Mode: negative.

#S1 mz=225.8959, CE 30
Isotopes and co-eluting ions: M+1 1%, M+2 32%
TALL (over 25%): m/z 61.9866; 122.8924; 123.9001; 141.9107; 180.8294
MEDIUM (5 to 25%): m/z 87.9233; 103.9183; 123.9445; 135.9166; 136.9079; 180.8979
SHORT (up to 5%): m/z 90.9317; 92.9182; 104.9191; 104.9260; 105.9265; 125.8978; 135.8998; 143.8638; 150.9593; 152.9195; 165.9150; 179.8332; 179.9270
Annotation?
Likely inorganic or metal-containing ion. Estimated probability 0.80. Retention 876 s.

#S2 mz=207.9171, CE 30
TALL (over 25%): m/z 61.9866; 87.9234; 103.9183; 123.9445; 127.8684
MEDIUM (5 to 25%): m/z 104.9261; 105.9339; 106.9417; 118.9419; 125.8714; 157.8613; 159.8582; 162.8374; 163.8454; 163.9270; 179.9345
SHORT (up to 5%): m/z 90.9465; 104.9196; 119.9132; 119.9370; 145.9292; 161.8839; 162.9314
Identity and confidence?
Likely inorganic or metal-containing ion. A better scan would help confirm this. Estimated probability 0.78. The spectrum may be mixed. Retention 876 s.

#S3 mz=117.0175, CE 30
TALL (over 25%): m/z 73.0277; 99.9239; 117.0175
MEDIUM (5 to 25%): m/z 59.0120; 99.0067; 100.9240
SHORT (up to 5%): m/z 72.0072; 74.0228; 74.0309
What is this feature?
Likely inorganic or metal-containing ion. Estimated probability 0.80. The spectrum may be mixed. Retention 875 s.

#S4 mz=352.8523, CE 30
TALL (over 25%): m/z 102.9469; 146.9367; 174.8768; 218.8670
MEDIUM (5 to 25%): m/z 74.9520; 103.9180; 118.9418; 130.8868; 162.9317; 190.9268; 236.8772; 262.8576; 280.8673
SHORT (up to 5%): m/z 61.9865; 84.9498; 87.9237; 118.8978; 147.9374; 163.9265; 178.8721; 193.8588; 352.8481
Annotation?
Likely inorganic or metal-containing ion. Estimated probability 0.80. Retention 875 s.

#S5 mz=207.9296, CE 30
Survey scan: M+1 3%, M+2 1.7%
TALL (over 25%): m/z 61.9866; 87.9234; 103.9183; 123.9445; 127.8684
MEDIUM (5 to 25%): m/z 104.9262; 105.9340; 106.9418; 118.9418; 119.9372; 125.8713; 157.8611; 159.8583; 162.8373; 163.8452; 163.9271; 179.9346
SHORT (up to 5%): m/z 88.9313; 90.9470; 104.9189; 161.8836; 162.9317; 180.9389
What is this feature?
Likely inorganic or metal-containing ion. Estimated probability 0.80. Retention 876 s.

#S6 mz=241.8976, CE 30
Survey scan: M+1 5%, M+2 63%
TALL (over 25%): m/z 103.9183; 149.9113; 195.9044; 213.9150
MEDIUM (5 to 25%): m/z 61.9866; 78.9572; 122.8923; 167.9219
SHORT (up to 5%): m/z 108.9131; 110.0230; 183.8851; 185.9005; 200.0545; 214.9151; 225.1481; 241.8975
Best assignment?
Likely inorganic or metal-containing ion. Estimated probability 0.80. Retention 877 s.

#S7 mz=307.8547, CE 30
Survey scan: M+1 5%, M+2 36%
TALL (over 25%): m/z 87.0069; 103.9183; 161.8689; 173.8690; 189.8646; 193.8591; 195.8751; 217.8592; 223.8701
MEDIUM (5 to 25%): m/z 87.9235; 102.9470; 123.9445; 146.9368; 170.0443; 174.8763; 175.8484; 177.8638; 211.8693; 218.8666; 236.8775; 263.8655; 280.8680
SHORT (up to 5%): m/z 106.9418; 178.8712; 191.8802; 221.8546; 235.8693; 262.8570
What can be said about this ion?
Likely inorganic or metal-containing ion. Estimated probability 0.80. Retention 874 s.

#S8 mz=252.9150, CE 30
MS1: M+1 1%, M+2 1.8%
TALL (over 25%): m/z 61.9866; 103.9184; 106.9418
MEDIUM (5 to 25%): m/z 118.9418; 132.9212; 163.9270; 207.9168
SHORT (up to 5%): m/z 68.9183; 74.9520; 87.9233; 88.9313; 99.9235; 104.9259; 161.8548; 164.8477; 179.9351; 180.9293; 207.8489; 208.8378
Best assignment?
Likely inorganic or metal-containing ion. Estimated probability 0.80. Retention 876 s.

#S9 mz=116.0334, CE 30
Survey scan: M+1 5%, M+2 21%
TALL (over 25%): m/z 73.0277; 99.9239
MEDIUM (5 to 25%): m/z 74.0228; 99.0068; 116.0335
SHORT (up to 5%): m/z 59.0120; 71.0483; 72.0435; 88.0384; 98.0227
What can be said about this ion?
Precursor loses NH3 to 99.0068, HNCO to 73.0277. Retention 874 s.

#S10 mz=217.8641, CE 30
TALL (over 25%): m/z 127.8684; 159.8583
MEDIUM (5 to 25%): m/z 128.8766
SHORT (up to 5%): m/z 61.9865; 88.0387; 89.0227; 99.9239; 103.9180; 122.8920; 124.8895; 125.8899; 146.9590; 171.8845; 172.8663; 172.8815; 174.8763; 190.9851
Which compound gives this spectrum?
Likely inorganic or metal-containing ion. Estimated probability 0.80. Retention 877 s.

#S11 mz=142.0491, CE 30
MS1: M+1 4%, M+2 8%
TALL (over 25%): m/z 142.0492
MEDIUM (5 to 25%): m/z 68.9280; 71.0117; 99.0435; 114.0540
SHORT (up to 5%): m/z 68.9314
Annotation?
Precursor loses CO to 114.0540, HNCO to 99.0435. Retention 875 s.

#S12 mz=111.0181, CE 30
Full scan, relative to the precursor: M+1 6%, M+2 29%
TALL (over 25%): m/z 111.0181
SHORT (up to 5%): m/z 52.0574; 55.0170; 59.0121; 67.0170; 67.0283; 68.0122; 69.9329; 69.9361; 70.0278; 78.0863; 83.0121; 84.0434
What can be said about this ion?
Precursor loses HNCO to 68.0122, CO2 to 67.0283. Retention 874 s.

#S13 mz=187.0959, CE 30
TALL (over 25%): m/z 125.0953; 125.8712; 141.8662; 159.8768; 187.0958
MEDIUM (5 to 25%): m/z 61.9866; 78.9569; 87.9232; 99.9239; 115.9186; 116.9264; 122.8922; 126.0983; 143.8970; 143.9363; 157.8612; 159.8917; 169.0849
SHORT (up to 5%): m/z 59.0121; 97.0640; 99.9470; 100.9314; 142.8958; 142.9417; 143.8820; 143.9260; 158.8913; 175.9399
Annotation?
Ion formula probably C9H15O4-. Much of the strong signal is not assigned to this ion. The spectrum may be mixed. Retention 876 s.

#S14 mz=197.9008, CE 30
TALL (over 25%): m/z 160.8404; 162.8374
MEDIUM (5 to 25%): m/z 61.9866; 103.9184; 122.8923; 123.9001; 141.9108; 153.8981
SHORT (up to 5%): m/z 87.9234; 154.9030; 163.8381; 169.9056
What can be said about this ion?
Likely inorganic or metal-containing ion. Estimated probability 0.80. The spectrum may be mixed. Retention 874 s.

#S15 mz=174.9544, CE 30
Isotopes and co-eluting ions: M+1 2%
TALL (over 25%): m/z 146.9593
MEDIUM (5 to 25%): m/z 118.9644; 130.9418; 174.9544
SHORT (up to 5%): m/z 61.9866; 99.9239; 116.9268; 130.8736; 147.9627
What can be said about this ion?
Likely inorganic or metal-containing ion. Estimated probability 0.80. Retention 876 s.

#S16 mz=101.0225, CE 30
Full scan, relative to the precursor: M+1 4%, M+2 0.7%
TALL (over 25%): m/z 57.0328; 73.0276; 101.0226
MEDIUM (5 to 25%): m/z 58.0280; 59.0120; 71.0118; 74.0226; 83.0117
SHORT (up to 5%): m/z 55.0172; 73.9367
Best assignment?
Precursor loses CO to 73.0276, C2H2O to 59.0120, CO2 to 57.0328. Retention 875 s.

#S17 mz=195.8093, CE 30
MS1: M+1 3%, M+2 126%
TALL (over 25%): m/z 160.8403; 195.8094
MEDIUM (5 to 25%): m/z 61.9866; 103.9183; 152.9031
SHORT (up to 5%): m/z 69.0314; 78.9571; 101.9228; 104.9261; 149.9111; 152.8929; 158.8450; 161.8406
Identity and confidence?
Likely inorganic or metal-containing ion. Estimated probability 0.80. Retention 878 s.

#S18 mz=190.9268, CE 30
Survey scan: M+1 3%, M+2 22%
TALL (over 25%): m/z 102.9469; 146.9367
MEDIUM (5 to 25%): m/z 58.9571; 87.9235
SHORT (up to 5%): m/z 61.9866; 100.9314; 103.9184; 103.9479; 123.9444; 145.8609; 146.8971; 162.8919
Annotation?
Likely inorganic or metal-containing ion. Estimated probability 0.80. Retention 874 s.

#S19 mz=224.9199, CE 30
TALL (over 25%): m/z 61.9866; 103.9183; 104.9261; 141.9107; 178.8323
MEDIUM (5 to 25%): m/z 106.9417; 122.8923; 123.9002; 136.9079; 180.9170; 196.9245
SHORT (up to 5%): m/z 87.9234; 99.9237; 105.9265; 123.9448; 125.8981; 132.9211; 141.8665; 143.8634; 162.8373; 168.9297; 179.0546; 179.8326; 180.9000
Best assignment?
Likely inorganic or metal-containing ion. Estimated probability 0.80. The spectrum may be mixed. Retention 875 s.

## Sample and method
Species: Homo sapiens
Preparation in this study: Cell extracts dried and redissolved in 50% acetonitrile; UPLC HSS T3 column, water/acetonitrile with 0.1% formic acid gradient; Q-Exactive Plus, positive and negative ESI separately, m/z 70-1050.
Material: colorectal cancer cells
Genotype: wild type (negative control shRNA)
Strain: RKO
Time: 72 h pyruvate deprivation
Treatment: nicotinamide 10 mM for 6 h, then pyruvate deprivation
Method: negative mode, HSS T3 reversed phase
Dataset: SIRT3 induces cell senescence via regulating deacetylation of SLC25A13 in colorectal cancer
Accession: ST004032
